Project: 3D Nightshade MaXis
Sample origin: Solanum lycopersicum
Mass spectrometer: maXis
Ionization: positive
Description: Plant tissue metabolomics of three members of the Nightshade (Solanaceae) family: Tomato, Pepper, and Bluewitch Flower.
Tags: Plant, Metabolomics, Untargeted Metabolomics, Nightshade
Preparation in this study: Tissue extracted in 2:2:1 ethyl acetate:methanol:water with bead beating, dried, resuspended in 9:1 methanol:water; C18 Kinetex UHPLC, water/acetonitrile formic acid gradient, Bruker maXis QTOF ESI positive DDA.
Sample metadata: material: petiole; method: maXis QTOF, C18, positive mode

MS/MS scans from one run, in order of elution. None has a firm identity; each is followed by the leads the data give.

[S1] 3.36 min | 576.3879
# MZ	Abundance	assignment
576.388	10000	precursor
253.193	966	C19H25+
558.376	779	C33H52NO6+ loss of H2O
255.208	401	C19H27+
157.099	367	C12H13+
271.204	358	C19H27O+
559.376	315
574.370	254
114.090	242	C6H12NO+
433.254	210	C25H37O6+
Assignment: Ion formula probably C33H54NO7+. Estimated probability 0.69.
Candidates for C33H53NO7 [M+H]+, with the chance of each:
3beta-{O-glucopyranosyloxy}-22alphaN-spirosol-5-ene, CC1CCC2(NC1)OC1CC3C4CC=C5CC(OC6OC(CO)C(O)C(O)C6O)CCC5(C)C4CCC3(C)C1C2C, p=0.50
none of these, p=0.50

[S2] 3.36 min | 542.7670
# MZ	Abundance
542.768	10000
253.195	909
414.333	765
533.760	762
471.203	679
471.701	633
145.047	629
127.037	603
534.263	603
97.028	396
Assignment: Unassigned.

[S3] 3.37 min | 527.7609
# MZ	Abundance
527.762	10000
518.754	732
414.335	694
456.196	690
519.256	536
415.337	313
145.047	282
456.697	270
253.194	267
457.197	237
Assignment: Not annotated.

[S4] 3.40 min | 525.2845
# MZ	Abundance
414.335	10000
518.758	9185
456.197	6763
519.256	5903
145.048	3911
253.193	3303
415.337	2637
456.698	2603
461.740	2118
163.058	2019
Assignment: Not annotated.

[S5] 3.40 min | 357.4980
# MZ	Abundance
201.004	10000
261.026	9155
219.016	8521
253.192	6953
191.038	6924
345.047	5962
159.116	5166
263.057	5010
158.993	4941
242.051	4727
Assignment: No annotation.

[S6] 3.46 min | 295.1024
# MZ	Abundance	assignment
115.037	10000	C5H7O3+
97.028	6646	C5H5O2+
145.048	3506	C6H9O4+
133.048	3157	C5H9O4+
127.037	2474	C6H7O3+
163.058	977	C6H11O5+
109.026	909	C6H5O2+
241.067	856	C11H13O6+ loss of 3 H2O
116.041	804
193.050	728
Assignment: Likely formula C11H18O9 ([M+H]+, ion C11H19O9+). Estimated probability 0.82.
Candidates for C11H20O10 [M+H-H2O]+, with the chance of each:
Vicianose, OC1COC(OCC2OC(O)C(O)C(O)C2O)C(O)C1O, p=0.12
none of these, p=0.88

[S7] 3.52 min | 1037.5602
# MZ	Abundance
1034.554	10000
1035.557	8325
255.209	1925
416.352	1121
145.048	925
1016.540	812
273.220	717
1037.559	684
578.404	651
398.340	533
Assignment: Likely formula C49H81NO21 ([M+NH4]+, ion C49H85N2O21+).

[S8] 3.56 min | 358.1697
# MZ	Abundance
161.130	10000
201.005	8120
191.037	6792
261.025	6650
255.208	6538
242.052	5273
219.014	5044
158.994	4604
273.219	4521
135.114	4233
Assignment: Unknown.

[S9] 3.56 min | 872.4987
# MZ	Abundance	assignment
872.498	10000	precursor
416.349	3105	C27H46NO2+
255.210	2340	C19H27+
854.486	1456	C44H72NO15+ loss of H2O
273.218	1239	C19H29O+
145.047	1234
256.210	1202
417.352	1030
398.338	842	C27H44NO+
855.487	813
Assignment: Likely formula C44H73NO16 ([M+H]+, ion C44H74NO16+). Estimated probability 0.95.
Candidates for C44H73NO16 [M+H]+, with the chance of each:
CC1CCC2(NC1)OC1CC3C4CCC5CC(OC6OC(CO)C(OC7OC(CO)C(O)C(O)C7OC7OCC(O)C(O)C7O)C(O)C6O)CCC5(C)C4CCC3(C)C1C2C, p=0.07
CC1CCC2(NC1)OC1CC3C4CCC5CC(OC6OC(CO)C(O)C(OC7OCC(O)C(O)C7O)C6OC6OC(CO)C(O)C(O)C6O)CCC5(C)C4CCC3(C)C1C2C (in silico), p=0.03
none of these, p=0.90

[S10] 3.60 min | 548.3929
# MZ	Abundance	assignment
548.393	10000	precursor
255.209	1107	C19H27+
416.349	748	C27H46NO2+
530.381	711	C32H52NO5+ loss of H2O
405.261	513	C24H37O5+
256.212	378
114.090	345	C6H12NO+
531.385	279
417.354	247
163.059	240	C6H11O5+
Assignment: Likely formula C32H53NO6 ([M+H]+, ion C32H54NO6+). Likely class: Steroids and steroid derivatives. Estimated probability 0.85.
Candidates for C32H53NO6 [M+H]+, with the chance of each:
CC1CCC2(NC1)OC1CC3C4CCC5CC(OC6OCC(O)C(O)C6O)CCC5(C)C4CCC3(C)C1C2C (in silico), p=0.17
none of these, p=0.83

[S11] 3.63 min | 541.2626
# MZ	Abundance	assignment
275.198	10000	C18H27O2+
153.089	5024	C9H13O2+
293.208	4900	C18H29O3+
257.187	2996	C18H25O+
191.141	2174	C13H19O+
416.348	1746
276.201	1735
173.130	1589	C13H17+
187.145	1576
137.094	1268	C9H13O+
Assignment: Likely formula C27H40O11 ([M+H]+, ion C27H41O11+). Estimated probability 0.77.

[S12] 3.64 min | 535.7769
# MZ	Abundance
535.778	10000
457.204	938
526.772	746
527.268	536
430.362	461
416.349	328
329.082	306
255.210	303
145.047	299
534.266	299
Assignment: Not annotated.

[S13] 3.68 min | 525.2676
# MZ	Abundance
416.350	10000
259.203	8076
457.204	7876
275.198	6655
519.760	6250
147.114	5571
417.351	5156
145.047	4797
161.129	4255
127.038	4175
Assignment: Precursor loses C5H8 to 457.204.

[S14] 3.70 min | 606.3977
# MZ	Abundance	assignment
606.398	10000	precursor
255.207	3105	C19H27+
161.129	1509
588.388	1366	C34H54NO7+ loss of H2O
589.386	719
463.273	569
416.349	555	C27H46NO2+
147.114	501
207.060	493
256.210	468
Assignment: Ion formula probably C34H56NO8+. This scan alone may not settle the call. Estimated probability 0.73.

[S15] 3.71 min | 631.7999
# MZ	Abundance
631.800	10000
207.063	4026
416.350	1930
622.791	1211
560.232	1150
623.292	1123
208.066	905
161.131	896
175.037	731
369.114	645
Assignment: Low-mass fragments fit 161.131 C12H17+.
